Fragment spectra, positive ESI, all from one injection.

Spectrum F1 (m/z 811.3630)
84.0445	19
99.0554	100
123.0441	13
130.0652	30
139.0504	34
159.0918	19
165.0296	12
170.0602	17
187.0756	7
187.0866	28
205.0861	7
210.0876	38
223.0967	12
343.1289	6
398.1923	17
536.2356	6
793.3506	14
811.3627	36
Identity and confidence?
Neutral losses: H2O to 793.3506. Low-mass fragments fit 159.0918 C10H11N2+, 139.0504 C6H7N2O2+, 130.0652 C9H8N+, 123.0441 C7H7O2+, 99.0554 C4H7N2O+, 84.0445 C4H6NO+. Possible markers: 159.0918 (tryptophan immonium), 130.0652 (indole methylene), 84.0445 (glutamate or glutamine fragment). Eluted at 156 s.

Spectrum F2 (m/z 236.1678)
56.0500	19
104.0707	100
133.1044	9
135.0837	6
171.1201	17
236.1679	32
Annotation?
Formula candidates: C11H26NO2S+ (94% of fragment height). The first would be C11H25NO2S as [M+H]+. Under C11H26NO2S+: assigned ions: 171.1201 C10H19S+, 135.0837 C6H15OS+, 133.1044 C7H17S+, 104.0707 C4H10NO2+, 56.0500 C3H6N+. Eluted at 177 s.

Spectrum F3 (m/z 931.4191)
84.0445	24	C4H6NO+
86.0238	19	C3H4NO2+
114.0550	18	C5H8NO2+
121.0649	100	C8H9O+
139.0502	47	C6H7N2O2+
142.0500	27	C6H8NO3+
147.0805	39	C10H11O+
157.0763	36	C10H9N2+
158.0602	25	C10H8NO+
158.0925	17	C6H12N3O2+
173.0963	75	C12H13O+
175.0867	59	C10H11N2O+
210.0875	59	C9H12N3O3+
225.0662	28	C13H9N2O2+
243.0764	35	C13H11N2O3+
246.1237	51	C13H16N3O2+
256.1080	38	C14H14N3O2+
282.0872	21	C15H12N3O3+
Annotation?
Best ion formula, uncertain: C46H59N8O13+. Eluted at 228 s.

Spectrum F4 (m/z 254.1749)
67.0546	5	C5H7+
69.0702	33	C5H9+
74.0603	17	C3H8NO+
79.0544	6	C6H7+
81.0700	5	C6H9+
83.0857	9	C6H11+
87.0442	8	C4H7O2+
93.0699	14	C7H9+
95.0856	5	C7H11+
97.0648	16	C6H9O+
102.0550	100	C4H8NO2+
107.0856	16	C8H11+
135.1169	61	C10H15+
153.1275	41	C10H17O+
172.0969	17	C8H14NO3+
226.1804	4	C13H24NO2+
236.1646	4	C14H22NO2+
254.1750	40	precursor
What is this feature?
Tentatively the lipid FA 10:1 amide of homoserine lactone (C14H23NO3, [M+H]+). Eluted at 228 s.

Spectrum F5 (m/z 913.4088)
99.0553	92	C4H7N2O+
102.0550	23	C4H8NO2+
121.0649	100	C8H9O+
124.0394	21	C6H6NO2+
130.0653	39	C9H8N+
135.0441	35	C8H7O2+
139.0503	57	C6H7N2O2+
142.0500	34	C6H8NO3+
147.0806	50	C10H11O+
157.0763	29	C10H9N2+
158.0925	20	C6H12N3O2+
159.0918	29	C10H11N2+
170.0602	20	C11H8NO+
173.0963	27	C12H13O+
175.0756	25	C11H11O2+
187.0869	29	C11H11N2O+
210.0877	53	C9H12N3O3+
258.1236	27	C14H16N3O2+
Which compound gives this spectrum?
Best ion formula, uncertain: C46H57N8O12+. Eluted at 229 s.

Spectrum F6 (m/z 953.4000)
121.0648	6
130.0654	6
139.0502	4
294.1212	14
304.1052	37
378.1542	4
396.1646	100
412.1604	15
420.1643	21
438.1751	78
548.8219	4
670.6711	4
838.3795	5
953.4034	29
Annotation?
Low-mass fragments fit 130.0654 C9H8N+, 121.0648 C8H9O+. Eluted at 237 s.

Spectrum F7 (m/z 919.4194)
84.0446	20	C4H6NO+
86.0238	16	C3H4NO2+
89.0710	15	C3H9N2O+
102.0550	13	C4H8NO2+
120.0444	19	C7H6NO+
121.0648	99	C8H9O+
139.0503	41	C6H7N2O2+
142.0500	13	C6H8NO3+
145.0649	12	C10H9O+
146.0601	19	C9H8NO+
147.0805	41	C10H11O+
158.0729	13	C11H10O+•
169.0610	25	C7H9N2O3+
173.0962	57	C12H13O+
174.0551	58	C10H8NO2+
185.0711	80	C11H9N2O+
210.0875	46	C9H12N3O3+
213.0660	100	C12H9N2O2+
Annotation?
Best ion formula, uncertain: C45H59N8O13+. Eluted at 238 s.

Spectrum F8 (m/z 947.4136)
84.0445	21	C4H6NO+
86.0238	16	C3H4NO2+
89.0710	30	C3H9N2O+
99.0553	63	C4H7N2O+
121.0648	100	C8H9O+
124.0394	15	C6H6NO2+
139.0502	43	C6H7N2O2+
142.0500	13	C6H8NO3+
146.0601	26	C9H8NO+
147.0805	44	C10H11O+
173.0962	56	C12H13O+
174.0551	67	C10H8NO2+
185.0711	25	C11H9N2O+
202.0499	22	C11H8NO3+
210.0874	51	C9H12N3O3+
213.0660	28	C12H9N2O2+
240.0769	15	C13H10N3O2+
311.1133	21
Identity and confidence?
Best ion formula, uncertain: C46H59N8O14+. A better scan would help confirm this. Eluted at 239 s.

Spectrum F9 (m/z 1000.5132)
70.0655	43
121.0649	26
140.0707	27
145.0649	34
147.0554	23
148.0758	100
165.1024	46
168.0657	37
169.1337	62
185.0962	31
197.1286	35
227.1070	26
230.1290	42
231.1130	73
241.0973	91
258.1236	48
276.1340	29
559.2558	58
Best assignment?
Low-mass fragments fit 169.1337 C9H17N2O+, 168.0657 C8H10NO3+, 165.1024 C9H13N2O+, 140.0707 C7H10NO2+, 121.0649 C8H9O+, 70.0655 C4H8N+. Possible markers: 70.0655 (proline immonium). Eluted at 242 s.

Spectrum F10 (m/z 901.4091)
84.0446	24	C4H6NO+
86.0238	14	C3H4NO2+
102.0550	15	C4H8NO2+
121.0649	100	C8H9O+
124.0394	15	C6H6NO2+
130.0652	32	C9H8N+
132.0809	35	C9H10N+
139.0503	31	C6H7N2O2+
142.0500	21	C6H8NO3+
147.0806	39	C10H11O+
158.0927	18	C6H12N3O2+
159.0767	14	C6H11N2O3+
159.0919	36	C10H11N2+
170.0602	16	C11H8NO+
173.0963	48	C12H13O+
187.0867	14	C11H11N2O+
216.1135	17	C12H14N3O+
244.1082	20	C13H14N3O2+
Identity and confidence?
Ion C45H57N8O12+, likely [M+H]+ of C45H56N8O12; structure open. Eluted at 243 s.

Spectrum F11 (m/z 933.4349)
84.0446	18	C4H6NO+
99.0554	100	C4H7N2O+
121.0649	68	C8H9O+
124.0394	12	C6H6NO2+
130.0652	27	C9H8N+
139.0503	12	C6H7N2O2+
140.0343	13	C6H6NO3+
142.0500	19	C6H8NO3+
147.0805	33	C10H11O+
157.0610	16	C6H9N2O3+
158.0926	14	C6H12N3O2+
159.0919	27	C10H11N2+
173.0963	35	C12H13O+
187.0867	41	C11H11N2O+
210.0875	22	C9H12N3O3+
211.0715	22	C9H11N2O4+
228.0981	14
258.1236	27	C14H16N3O2+
Annotation?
Best ion formula, uncertain: C46H61N8O13+. This ion alone may not settle the call. Eluted at 243 s.

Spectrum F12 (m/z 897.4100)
84.0446	20	C4H6NO+
99.0554	85	C4H7N2O+
121.0649	100	C8H9O+
124.0394	13	C6H6NO2+
130.0652	32	C9H8N+
139.0503	34	C6H7N2O2+
145.0649	12	C10H9O+
147.0805	49	C10H11O+
158.0728	13	C11H10O+•
158.0926	20	C6H12N3O2+
159.0919	23	C10H11N2+
165.0296	13	C7H5N2O3+
170.0602	15	C11H8NO+
173.0963	53	C12H13O+
187.0867	35	C11H11N2O+
210.0875	15	C9H12N3O3+
258.1236	23	C14H16N3O2+
897.4154	17	precursor
What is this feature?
Best ion formula, uncertain: C46H57N8O11+. Eluted at 244 s.

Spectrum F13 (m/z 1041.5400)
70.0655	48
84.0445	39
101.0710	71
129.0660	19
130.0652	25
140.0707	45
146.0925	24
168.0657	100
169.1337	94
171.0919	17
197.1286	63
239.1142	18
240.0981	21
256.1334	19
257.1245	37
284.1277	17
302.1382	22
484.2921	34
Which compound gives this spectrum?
Low-mass fragments fit 171.0919 C11H11N2+, 169.1337 C9H17N2O+, 168.0657 C8H10NO3+, 140.0707 C7H10NO2+, 130.0652 C9H8N+, 129.0660 C5H9N2O2+, 101.0710 C4H9N2O+, 84.0445 C4H6NO+, 70.0655 C4H8N+. Possible markers: 130.0652 (indole methylene), 84.0445 (glutamate or glutamine fragment), 70.0655 (proline immonium). Eluted at 244 s.

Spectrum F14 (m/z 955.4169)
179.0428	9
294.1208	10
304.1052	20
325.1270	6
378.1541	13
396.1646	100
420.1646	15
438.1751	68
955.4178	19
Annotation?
Best ion formula, uncertain: C46H60N8NaO13+. Eluted at 245 s.

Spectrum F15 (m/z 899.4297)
84.0446	19	C4H6NO+
99.0553	87	C4H7N2O+
121.0649	100	C8H9O+
130.0652	25	C9H8N+
139.0503	36	C6H7N2O2+
142.0500	13	C6H8NO3+
147.0806	55	C10H11O+
158.0728	24	C11H10O+•
158.0926	32	C6H12N3O2+
159.0806	17	C11H11O+
159.0919	25	C10H11N2+
170.0602	13	C11H8NO+
173.0963	93	C12H13O+
187.0867	35	C11H11N2O+
210.0875	22	C9H12N3O3+
258.1237	21	C14H16N3O2+
270.1851	13	C18H24NO+
293.1533	15	C20H21O2+
Best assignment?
Best ion formula, uncertain: C46H59N8O11+. Eluted at 245 s.

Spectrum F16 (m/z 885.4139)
84.0445	23	C4H6NO+
102.0550	16	C4H8NO2+
121.0649	100	C8H9O+
130.0652	26	C9H8N+
132.0808	30	C9H10N+
139.0503	29	C6H7N2O2+
142.0500	16	C6H8NO3+
147.0805	52	C10H11O+
158.0728	28	C11H10O+•
158.0926	45	C6H12N3O2+
159.0806	15	C11H11O+
159.0918	34	C10H11N2+
173.0963	99	C12H13O+
216.1134	20	C12H14N3O+
244.1080	18	C13H14N3O2+
265.1585	15	C19H21O+
270.1851	16	C18H24NO+
293.1532	18	C20H21O2+
Best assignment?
Best ion formula, uncertain: C45H57N8O11+. Eluted at 246 s.

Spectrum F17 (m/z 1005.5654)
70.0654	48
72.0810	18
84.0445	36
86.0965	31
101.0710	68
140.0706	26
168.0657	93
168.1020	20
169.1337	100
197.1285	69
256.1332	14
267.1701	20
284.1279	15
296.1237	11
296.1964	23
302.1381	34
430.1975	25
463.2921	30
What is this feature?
Low-mass fragments fit 169.1337 C9H17N2O+, 168.0657 C8H10NO3+, 101.0710 C4H9N2O+, 86.0965 C5H12N+, 84.0445 C4H6NO+, 72.0810 C4H10N+, 70.0654 C4H8N+. Possible markers: 86.0965 (leucine or isoleucine immonium), 84.0445 (glutamate or glutamine fragment), 70.0654 (proline immonium). Eluted at 250 s.

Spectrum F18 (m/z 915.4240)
84.0446	17	C4H6NO+
86.0238	11	C3H4NO2+
99.0554	100	C4H7N2O+
102.0551	11	C4H8NO2+
121.0649	75	C8H9O+
124.0395	12	C6H6NO2+
130.0653	29	C9H8N+
139.0503	38	C6H7N2O2+
142.0500	18	C6H8NO3+
147.0806	29	C10H11O+
158.0729	10
158.0927	11	C6H12N3O2+
159.0919	27	C10H11N2+
170.0603	18	C11H8NO+
173.0963	45	C12H13O+
187.0868	36	C11H11N2O+
210.0876	42	C9H12N3O3+
258.1237	20	C14H16N3O2+
Best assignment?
Ion C46H59N8O12+, likely [M+H]+ of C46H58N8O12; structure open. Eluted at 251 s.

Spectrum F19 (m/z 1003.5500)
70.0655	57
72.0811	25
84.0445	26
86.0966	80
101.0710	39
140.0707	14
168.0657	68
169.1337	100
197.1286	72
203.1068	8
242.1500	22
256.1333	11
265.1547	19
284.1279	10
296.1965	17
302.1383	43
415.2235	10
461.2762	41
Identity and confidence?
Low-mass fragments fit 169.1337 C9H17N2O+, 168.0657 C8H10NO3+, 140.0707 C7H10NO2+, 101.0710 C4H9N2O+, 86.0966 C5H12N+, 84.0445 C4H6NO+, 72.0811 C4H10N+, 70.0655 C4H8N+. Possible markers: 86.0966 (leucine or isoleucine immonium), 84.0445 (glutamate or glutamine fragment), 70.0655 (proline immonium). Eluted at 252 s.

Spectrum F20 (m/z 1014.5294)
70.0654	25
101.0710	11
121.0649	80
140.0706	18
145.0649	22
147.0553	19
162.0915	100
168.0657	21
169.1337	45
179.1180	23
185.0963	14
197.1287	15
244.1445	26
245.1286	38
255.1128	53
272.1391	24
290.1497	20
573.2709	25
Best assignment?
Low-mass fragments fit 169.1337 C9H17N2O+, 168.0657 C8H10NO3+, 121.0649 C8H9O+, 101.0710 C4H9N2O+, 70.0654 C4H8N+. Possible markers: 70.0654 (proline immonium). Eluted at 258 s.

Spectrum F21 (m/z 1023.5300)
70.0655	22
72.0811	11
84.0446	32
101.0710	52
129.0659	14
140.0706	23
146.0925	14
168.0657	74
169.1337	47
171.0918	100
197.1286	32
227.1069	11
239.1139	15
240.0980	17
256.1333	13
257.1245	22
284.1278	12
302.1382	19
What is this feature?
Low-mass fragments fit 171.0918 C11H11N2+, 169.1337 C9H17N2O+, 168.0657 C8H10NO3+, 146.0925 C5H12N3O2+, 140.0706 C7H10NO2+, 129.0659 C5H9N2O2+, 101.0710 C4H9N2O+, 84.0446 C4H6NO+, 72.0811 C4H10N+, 70.0655 C4H8N+. Possible markers: 84.0446 (glutamate or glutamine fragment), 70.0655 (proline immonium). Eluted at 258 s.

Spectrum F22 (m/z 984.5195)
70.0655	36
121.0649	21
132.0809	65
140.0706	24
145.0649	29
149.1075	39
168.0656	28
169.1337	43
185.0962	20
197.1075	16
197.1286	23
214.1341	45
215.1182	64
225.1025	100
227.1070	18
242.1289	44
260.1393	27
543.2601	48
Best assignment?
Low-mass fragments fit 169.1337 C9H17N2O+, 168.0656 C8H10NO3+, 149.1075 C9H13N2+, 140.0706 C7H10NO2+, 132.0809 C9H10N+, 121.0649 C8H9O+, 70.0655 C4H8N+. Possible markers: 70.0655 (proline immonium). Eluted at 261 s.

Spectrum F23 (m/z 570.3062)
201.1512	7
202.1590	7	C14H20N+
243.1617	4
300.2316	100	C20H30NO+
318.2424	7	C20H32NO2+
552.2956	23	C32H42NO7+
570.3065	12	precursor
Best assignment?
Best ion formula, uncertain: C32H44NO8+. Eluted at 307 s.

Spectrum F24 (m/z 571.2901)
67.0546	8	C5H7+
69.0702	26	C5H9+
71.0858	7	C5H11+
81.0700	46	C6H9+
95.0491	5	C6H7O+
95.0855	4	C7H11+
99.0805	7	C6H11O+
101.0598	16	C5H9O2+
109.0647	5	C7H9O+
123.1169	31	C9H15+
147.0441	10	C9H7O2+
151.1118	17	C10H15O+
169.1224	100	C10H17O2+
267.1953	11	C16H27O3+
403.1755	7	C22H27O7+
447.3475	7
553.2804	5	C32H41O8+
571.2903	22	precursor
What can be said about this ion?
Best ion formula, uncertain: C32H43O9+. Eluted at 309 s.

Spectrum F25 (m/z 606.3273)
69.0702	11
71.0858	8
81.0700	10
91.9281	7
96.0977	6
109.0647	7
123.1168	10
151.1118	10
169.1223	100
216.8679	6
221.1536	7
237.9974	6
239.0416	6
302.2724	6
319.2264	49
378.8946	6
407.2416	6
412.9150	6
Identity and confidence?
Low-mass fragments fit 151.1118 C10H15O+, 123.1168 C9H15+, 81.0700 C6H9+, 71.0858 C5H11+, 69.0702 C5H9+. Formula candidates: C32H48NO10+ (70% of fragment height). Eluted at 310 s.

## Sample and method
Sample origin: Methylobacter tundripaludum
Instrument: Q-Exactive
Preparation in this study: Q-Exactive LC-MS/MS with collision energy 15 or stepped; HPLC fractions of extract re-analysed.
Method: stepped collision energy
Data set: Methylobacter Natural Product Discovery
Repository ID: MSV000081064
